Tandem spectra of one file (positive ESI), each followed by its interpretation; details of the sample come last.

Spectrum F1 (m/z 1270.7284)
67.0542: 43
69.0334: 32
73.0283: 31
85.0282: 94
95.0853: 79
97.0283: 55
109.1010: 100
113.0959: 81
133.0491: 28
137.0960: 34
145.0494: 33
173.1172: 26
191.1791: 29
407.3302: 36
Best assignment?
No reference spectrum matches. No formula scored well. Low-mass fragments fit 113.0959 C7H13O+, 109.1010 C8H13+, 85.0282 C4H5O2+. Retention 6.2 min.

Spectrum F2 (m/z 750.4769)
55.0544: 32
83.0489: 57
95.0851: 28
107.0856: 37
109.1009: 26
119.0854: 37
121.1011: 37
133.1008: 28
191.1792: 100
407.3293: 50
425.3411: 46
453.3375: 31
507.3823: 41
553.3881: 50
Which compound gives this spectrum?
Fragments: 553.3881 C35H53O5+, 407.3293 C29H43O+, 191.1792 C14H23+, 83.0489 C5H7O+. C41H68NO11+; most likely C41H64O11 as [M+NH4]+. No structure assigned. Retention 6.3 min.

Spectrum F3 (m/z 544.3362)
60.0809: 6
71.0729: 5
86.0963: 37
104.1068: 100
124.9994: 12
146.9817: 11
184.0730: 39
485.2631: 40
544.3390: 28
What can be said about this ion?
Main product ions: 485.2631 C23H43NaO7P+, 146.9817 C2H5NaO4P+, 104.1068 C5H14NO+, 86.0963 C5H12N+. C26H52NNaO7P+; most likely C26H52NO7P as [M+Na]+. No structure assigned. Retention 7.4 min.

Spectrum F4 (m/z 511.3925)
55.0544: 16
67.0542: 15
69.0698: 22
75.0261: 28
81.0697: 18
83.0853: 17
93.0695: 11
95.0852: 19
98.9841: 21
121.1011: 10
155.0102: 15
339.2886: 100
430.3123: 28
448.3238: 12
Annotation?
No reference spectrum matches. Tentative formulas, best first: C29H55N2O3S+ (86% of fragment height). If C29H55N2O3S+: assigned ions: 430.3123 C27H44NOS+, 339.2886 C21H39O3+, 75.0261 C3H7S+, 69.0698 C5H9+. Retention 6.7 min.

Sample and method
Organism: Mus musculus
Mass spectrometer: Q Exactive
Study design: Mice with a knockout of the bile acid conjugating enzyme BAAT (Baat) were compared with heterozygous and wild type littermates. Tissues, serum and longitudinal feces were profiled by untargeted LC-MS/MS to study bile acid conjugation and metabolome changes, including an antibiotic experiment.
Material: feces
Genotype: Baat knockout
Extract: 70% methanol
Study: BAAT knockout mouse metabolome
